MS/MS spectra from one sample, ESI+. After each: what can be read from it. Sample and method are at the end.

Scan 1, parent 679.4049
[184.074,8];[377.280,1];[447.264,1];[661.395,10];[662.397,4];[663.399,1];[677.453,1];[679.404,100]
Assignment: Precursor loses H2O to 661.395. Candidate ion formulas, none certain: C45H51N4O2+ (score 0.10, explains 91%). Elutes at 8.3 min.

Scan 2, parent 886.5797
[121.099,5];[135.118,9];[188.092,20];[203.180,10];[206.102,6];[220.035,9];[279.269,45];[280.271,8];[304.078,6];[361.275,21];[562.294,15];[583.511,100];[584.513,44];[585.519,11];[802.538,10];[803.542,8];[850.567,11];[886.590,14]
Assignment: Fragments: 583.511 C39H67O3+, 361.275 C23H37O3+, 279.269 C19H35O+. [M+H]+ of C47H84NO12P; a weak lead is CCCCCC=CCC=CCC=CCC=CCCCC(=O)OC(COC=CCCCCCCCCCCCCCC)COP(=O)(O)OCCNCC1(O)OCC(O)C(O)C1O or something close to it. Estimated probability 0.66. Elutes at 10.9 min.
Possible structures for C47H84NO12P [M+H]+ (probability): CCCCCC=CCC=CCC=CCC=CCCCC(=O)OC(COC=CCCCCCCCCCCCCCC)COP(=O)(O)OCCNCC1(O)OCC(O)C(O)C1O 0.66; none of these 0.34

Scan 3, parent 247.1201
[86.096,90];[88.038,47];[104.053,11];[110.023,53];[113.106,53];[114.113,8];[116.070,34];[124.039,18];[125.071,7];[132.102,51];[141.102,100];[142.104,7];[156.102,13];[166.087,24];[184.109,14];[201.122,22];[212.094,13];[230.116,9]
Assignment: Small ions: 113.106 C6H13N2+, 88.038 C3H6NO2+, 86.096 C5H12N+. Candidate ion formulas, none certain: C12H15N4O2+ (score 0.46, explains 77%). Elutes at 0.7 min.

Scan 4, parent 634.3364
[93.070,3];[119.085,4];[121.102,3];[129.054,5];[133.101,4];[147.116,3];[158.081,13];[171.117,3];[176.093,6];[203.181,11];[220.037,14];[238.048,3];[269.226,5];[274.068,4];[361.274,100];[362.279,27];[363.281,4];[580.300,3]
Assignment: Main product ions: 361.274 C23H37O3+, 203.181 C15H23+, 176.093 C7H14NO4+, 158.081 C7H12NO3+. Tentative composition C30H53NO11P+. Estimated probability 0.54. Elutes at 6.6 min.

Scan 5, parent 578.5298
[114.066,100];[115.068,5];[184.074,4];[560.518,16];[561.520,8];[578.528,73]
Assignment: Precursor loses H2O to 560.518. Candidate ion formulas, none certain: C35H68N3O3+ (score 0.55, explains 83%). Top candidate: [M+H]+ of C35H67N3O3. Assuming C35H68N3O3+: main product ions: 560.518 C35H66N3O2+, 114.066 C4H8N3O+. Elutes at 9.3 min.

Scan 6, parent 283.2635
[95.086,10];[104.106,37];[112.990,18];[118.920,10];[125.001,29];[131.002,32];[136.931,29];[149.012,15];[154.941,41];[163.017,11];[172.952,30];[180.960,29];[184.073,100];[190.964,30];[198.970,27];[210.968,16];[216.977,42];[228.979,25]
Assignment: Small ions: 95.086 C7H11+. Elutes at 7.6 min.

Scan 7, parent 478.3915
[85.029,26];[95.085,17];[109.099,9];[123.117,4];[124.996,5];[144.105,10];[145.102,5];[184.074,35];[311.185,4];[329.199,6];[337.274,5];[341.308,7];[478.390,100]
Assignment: Candidate ion formulas, none certain: C29H52NO4+ (score 0.57, explains 65%). Top candidate: [M+H]+ of C29H51NO4. Assuming C29H52NO4+: peaks explained: 337.274 C21H37O3+, 184.074 C12H10NO+, 145.102 C11H13+, 123.117 C9H15+, 95.085 C7H11+, 85.029 C4H5O2+. Elutes at 7.9 min.

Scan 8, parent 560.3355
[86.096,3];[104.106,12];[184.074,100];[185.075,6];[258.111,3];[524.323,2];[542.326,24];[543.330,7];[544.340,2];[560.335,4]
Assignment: Precursor loses H2O to 542.326. Fragment formulas: 542.326 C28H49NO7P+, 184.074 C5H15NO4P+, 104.106 C5H14NO+. C28H51NO8P+; most likely C28H50NO8P as [M+H]+. No structure assigned. Estimated probability 0.99. Elutes at 6.2 min.

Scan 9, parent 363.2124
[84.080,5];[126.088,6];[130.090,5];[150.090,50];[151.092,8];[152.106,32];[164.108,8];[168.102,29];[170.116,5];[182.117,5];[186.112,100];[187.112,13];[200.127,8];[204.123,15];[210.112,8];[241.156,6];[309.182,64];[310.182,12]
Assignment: Precursor loses 3 H2O to 309.182. Fragment formulas: 309.182 C16H25N2O4+, 186.112 C9H16NO3+, 150.090 C9H12NO+. C16H31N2O7+; most likely C16H30N2O7 as [M+H]+. No structure assigned. Estimated probability 0.88. Elutes at 1.6 min.

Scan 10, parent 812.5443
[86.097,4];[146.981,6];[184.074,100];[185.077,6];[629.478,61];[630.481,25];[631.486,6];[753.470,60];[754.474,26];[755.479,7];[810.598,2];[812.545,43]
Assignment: Precursor loses C3H9N to 753.470. Peaks explained: 753.470 C39H71NaO10P+, 146.981 C2H5NaO4P+. Tentative composition C42H80NNaO10P+. Class: Glycerophospholipids. Estimated probability 0.62. Elutes at 9.1 min.

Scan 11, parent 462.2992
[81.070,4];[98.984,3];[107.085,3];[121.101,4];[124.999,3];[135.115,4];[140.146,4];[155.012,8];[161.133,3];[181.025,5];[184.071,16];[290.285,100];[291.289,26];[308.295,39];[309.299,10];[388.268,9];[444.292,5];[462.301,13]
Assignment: Assigned ions: 308.295 C20H38NO+, 290.285 C20H36N+, 181.025 C5H10O5P+, 121.101 C9H13+. Likely the lipid LPE O-18:3 (C23H44NO6P, [M+H]+). Estimated probability 0.87. Elutes at 6.9 min.

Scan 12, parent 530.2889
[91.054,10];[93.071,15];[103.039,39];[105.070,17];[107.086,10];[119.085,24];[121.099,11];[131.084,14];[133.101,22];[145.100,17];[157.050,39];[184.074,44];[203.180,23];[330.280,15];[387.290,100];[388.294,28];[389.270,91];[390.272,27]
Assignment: Precursor loses C2H8NO4P to 389.270. Fragments: 389.270 C24H37O4+, 387.290 C25H39O3+, 184.074 C5H15NO4P+, 103.039 C4H7O3+. Tentative composition C26H45NO8P+. Estimated probability 0.87. Elutes at 7.0 min.

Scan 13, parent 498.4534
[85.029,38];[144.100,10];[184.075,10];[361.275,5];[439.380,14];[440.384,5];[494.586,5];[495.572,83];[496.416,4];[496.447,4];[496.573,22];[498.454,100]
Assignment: Precursor loses C3H9N to 439.380. Assigned ions: 439.380 C27H51O4+, 85.029 C4H5O2+. Tentative composition C30H60NO4+. Elutes at 9.9 min.

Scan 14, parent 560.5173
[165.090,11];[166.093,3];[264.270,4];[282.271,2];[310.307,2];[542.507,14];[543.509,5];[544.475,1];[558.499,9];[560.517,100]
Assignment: Reads as inorganic or metal-containing ion. Estimated probability 0.80. Elutes at 9.6 min.

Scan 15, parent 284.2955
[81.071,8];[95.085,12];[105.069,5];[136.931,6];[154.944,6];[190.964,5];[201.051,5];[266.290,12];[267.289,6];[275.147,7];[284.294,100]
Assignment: Assigned ions: 95.085 C7H11+, 81.071 C6H9+. Ion formula C18H38NO+; adduct and structure open. Elutes at 7.5 min.

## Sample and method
Source given for the study: food metagenome
Mass spectrometer: maXis
Study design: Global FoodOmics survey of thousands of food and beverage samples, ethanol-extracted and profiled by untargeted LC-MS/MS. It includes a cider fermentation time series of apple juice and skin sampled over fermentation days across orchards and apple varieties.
This injection: extract: ethanol-water; method: C18 reverse phase, positive ESI, maXis Impact HD; material: food
Title: GFOP - Food - Plate1-26;28
Accession: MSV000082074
